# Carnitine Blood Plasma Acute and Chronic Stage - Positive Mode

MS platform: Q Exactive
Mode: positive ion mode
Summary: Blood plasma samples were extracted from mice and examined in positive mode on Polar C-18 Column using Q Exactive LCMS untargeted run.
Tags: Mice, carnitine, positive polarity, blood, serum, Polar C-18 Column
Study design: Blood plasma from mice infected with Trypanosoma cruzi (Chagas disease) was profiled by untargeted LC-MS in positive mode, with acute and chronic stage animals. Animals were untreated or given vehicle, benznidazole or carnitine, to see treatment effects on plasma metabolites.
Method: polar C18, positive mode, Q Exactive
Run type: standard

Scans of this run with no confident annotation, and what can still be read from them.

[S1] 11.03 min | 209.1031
57.0706 ... 0.14 [C4H9+]
59.0498 ... 0.34 [C3H7O+]
59.0611 ... 0.11 [C2H7N2+]
67.0546 ... 0.12 [C5H7+]
68.0501 ... 0.10 [C4H6N+]
69.0705 ... 0.10 [C5H9+]
70.0655 ... 0.12 [C4H8N+]
81.0704 ... 0.30 [C6H9+]
83.0609 ... 0.35 [C4H7N2+]
93.0705 ... 0.13 [C7H9+]
95.0606 ... 0.09 [C5H7N2+]
95.0862 ... 0.11 [C7H11+]
97.0653 ... 0.11 [C6H9O+]
97.0764 ... 0.32 [C5H9N2+]
98.0606 ... 0.11 [C5H8NO+]
98.0718 ... 0.28 [C4H8N3+]
103.0547 ... 0.31
103.0756 ... 0.23 [C5H11O2+]
107.0858 ... 0.14
109.0762 ... 0.23 [C6H9N2+]
110.0714 ... 0.27 [C5H8N3+ (C4H5NO2 lost)]
111.0554 ... 0.23 [C5H7N2O+ (C4H6N2O lost)]
117.9595 ... 0.82
122.0715 ... 0.57 [C6H8N3+ (C3H5NO2 lost)]
123.0795 ... 0.40 [C6H9N3+•]
124.0870 ... 0.29 [C6H10N3+ (C3H3NO2 lost)]
131.0490 ... 0.10
135.9698 ... 0.10
149.1324 ... 0.11
150.0668 ... 0.11 [C7H8N3O+ (C2H5NO lost)]
150.1024 ... 0.13 [C8H12N3+ (CHNO2 lost)]
158.9860 ... 0.26
163.0978 ... 1.00 [C8H11N4+ (CH2O2 lost)]
164.0815 ... 0.13 [C8H10N3O+ (CH3NO lost)]
167.0925 ... 0.11 [C7H11N4O+ (C2H2O lost)]
209.1005 ... 0.46
ID: Ion C9H13N4O2+, likely [M+H]+ of C9H12N4O2; structure open. This scan alone may not settle the call. (p = 0.73)

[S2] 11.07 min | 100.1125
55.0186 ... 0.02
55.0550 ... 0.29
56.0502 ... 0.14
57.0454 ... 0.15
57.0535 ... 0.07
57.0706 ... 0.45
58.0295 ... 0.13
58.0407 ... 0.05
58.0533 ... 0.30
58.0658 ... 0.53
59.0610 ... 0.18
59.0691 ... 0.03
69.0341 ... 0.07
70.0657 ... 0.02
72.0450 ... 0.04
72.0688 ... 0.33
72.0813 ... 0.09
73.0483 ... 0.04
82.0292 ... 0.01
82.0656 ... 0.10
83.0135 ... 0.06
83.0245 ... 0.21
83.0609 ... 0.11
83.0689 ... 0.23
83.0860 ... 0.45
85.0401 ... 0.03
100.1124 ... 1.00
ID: Ion C6H14N+, likely [M+H]+ of C6H13N; structure open.

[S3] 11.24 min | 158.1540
55.0550 ... 0.01
56.0502 ... 0.03 [C3H6N+]
57.0706 ... 0.14 [C4H9+]
58.0659 ... 0.05 [C3H8N+]
59.0612 ... 0.08
60.0451 ... 0.03 [C2H6NO+ (C7H14 lost)]
67.0547 ... 0.01
69.0703 ... 0.01
70.0658 ... 0.04 [C4H8N+ (C5H12O lost)]
71.0609 ... 0.03
72.0813 ... 0.01
73.0768 ... 0.01
74.0242 ... 0.04
84.0812 ... 0.01
85.0401 ... 0.02
86.0971 ... 0.05 [C5H12N+ (C4H8O lost)]
87.0557 ... 0.36
95.0493 ... 0.01
95.0859 ... 0.01
97.0762 ... 0.01
98.0603 ... 0.01
98.0715 ... 0.01
99.0556 ... 0.03
100.0761 ... 0.09 [C5H10NO+ (C4H10 lost)]
100.1123 ... 0.01
102.0552 ... 0.01
102.0917 ... 0.34 [C5H12NO+ (C4H8 lost)]
112.0761 ... 0.07
112.1123 ... 0.09 [C7H14N+ (C2H6O lost)]
113.0599 ... 0.01
116.0457 ... 0.01
116.1070 ... 0.01
126.0664 ... 0.01
140.0703 ... 0.01
141.1026 ... 0.01
158.1539 ... 1.00 [C9H20NO+ precursor]
ID: Ion C9H20NO+, likely [M+H]+ of C9H19NO; structure open. (p = 0.91)

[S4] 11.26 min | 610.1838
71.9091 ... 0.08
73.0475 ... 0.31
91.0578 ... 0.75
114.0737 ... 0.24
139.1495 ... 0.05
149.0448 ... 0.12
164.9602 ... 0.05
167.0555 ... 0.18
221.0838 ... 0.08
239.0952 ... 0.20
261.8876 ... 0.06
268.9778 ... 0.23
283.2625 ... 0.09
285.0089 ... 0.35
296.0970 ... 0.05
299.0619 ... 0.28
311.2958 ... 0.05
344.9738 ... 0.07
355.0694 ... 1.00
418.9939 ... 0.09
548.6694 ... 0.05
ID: Reads as siloxane background ion. (p = 0.95)

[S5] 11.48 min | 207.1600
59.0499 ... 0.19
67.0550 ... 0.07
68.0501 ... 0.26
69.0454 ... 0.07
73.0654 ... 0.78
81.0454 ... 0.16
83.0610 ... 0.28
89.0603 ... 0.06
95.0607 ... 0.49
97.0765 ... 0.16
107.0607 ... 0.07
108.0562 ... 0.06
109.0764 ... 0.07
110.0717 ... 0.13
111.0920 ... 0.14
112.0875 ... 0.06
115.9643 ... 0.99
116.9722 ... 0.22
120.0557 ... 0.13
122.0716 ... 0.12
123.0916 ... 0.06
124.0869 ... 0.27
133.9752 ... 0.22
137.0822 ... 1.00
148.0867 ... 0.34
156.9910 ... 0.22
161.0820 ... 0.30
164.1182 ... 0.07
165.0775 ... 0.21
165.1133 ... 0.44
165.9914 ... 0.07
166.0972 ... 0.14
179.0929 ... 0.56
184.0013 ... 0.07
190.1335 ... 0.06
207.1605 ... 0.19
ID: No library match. No formula scored well. Neutral losses: C3H6 to 165.1133, C3H9N to 148.0867. Fragments with one fitting formula: 164.1182 C9H14N3+, 148.0867 C8H10N3+, 137.0822 C6H9N4+, 124.0869 C6H10N3+, 123.0916 C7H11N2+, 122.0716 C6H8N3+, 120.0557 C6H6N3+, 112.0875 C5H10N3+, 111.0920 C6H11N2+, 110.0717 C5H8N3+, 109.0764 C6H9N2+, 107.0607 C6H7N2+, 97.0765 C5H9N2+, 95.0607 C5H7N2+, 89.0603 C4H9O2+, 83.0610 C4H7N2+, 81.0454 C4H5N2+, 73.0654 C4H9O+, 69.0454 C3H5N2+, 68.0501 C4H6N+.

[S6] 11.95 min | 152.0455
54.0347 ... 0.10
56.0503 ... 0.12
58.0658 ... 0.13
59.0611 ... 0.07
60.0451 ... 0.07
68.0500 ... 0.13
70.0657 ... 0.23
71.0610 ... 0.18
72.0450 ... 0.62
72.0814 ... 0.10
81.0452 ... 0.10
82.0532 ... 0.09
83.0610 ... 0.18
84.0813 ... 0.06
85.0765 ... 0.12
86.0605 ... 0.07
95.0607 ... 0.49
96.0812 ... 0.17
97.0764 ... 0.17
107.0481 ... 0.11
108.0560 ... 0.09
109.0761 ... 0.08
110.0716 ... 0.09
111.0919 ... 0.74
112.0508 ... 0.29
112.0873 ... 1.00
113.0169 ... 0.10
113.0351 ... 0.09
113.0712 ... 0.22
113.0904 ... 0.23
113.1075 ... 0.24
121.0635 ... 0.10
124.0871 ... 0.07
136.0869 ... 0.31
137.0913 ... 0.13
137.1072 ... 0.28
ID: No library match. No formula scored well. Fragments with one fitting formula: 113.0351 C4H5N2O2+, 112.0508 C4H6N3O+, 108.0560 C5H6N3+, 83.0610 C4H7N2+, 81.0452 C4H5N2+, 72.0450 C3H6NO+, 71.0610 C3H7N2+, 68.0500 C4H6N+.

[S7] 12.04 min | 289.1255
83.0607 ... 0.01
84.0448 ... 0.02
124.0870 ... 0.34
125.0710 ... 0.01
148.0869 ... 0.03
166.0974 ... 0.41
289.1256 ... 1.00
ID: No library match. Formula candidates: C9H17N6O5+, score 0.18. Fragments with one fitting formula: 166.0974 C8H12N3O+, 148.0869 C8H10N3+, 124.0870 C6H10N3+.

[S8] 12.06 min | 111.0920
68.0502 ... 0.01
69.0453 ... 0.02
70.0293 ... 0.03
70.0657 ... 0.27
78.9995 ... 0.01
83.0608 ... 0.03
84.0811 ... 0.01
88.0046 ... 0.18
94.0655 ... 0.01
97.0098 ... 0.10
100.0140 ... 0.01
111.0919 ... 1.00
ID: The ion is C6H11N2+.

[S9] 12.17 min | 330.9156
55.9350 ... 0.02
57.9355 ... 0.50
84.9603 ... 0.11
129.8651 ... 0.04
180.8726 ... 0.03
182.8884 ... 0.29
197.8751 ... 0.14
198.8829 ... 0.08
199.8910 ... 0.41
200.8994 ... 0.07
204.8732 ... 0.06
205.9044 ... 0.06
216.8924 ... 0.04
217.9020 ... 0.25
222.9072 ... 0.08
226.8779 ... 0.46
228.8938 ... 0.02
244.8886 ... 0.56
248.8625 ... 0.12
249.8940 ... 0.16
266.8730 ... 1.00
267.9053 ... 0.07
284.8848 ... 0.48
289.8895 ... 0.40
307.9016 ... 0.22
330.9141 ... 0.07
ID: Reads as inorganic or metal-containing ion. (p = 0.80)

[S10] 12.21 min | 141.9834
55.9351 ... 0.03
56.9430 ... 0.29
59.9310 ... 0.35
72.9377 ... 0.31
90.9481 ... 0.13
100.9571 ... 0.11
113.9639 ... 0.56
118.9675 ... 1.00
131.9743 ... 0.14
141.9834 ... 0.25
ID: Reads as inorganic or metal-containing ion. (p = 0.80)

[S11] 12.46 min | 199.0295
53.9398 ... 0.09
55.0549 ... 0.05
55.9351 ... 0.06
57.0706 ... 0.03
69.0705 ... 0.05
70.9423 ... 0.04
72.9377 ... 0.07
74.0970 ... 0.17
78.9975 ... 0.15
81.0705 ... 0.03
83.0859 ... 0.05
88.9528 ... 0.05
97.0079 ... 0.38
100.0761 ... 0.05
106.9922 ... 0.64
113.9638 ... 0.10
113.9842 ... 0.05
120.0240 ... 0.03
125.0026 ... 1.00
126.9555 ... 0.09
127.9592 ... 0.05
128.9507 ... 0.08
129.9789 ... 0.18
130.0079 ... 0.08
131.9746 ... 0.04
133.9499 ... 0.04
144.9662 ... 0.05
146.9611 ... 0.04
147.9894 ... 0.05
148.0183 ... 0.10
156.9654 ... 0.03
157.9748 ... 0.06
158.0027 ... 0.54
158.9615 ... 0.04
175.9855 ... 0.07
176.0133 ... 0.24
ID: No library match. No formula scored well. Fragments with one fitting formula: 55.0549 C4H7+.
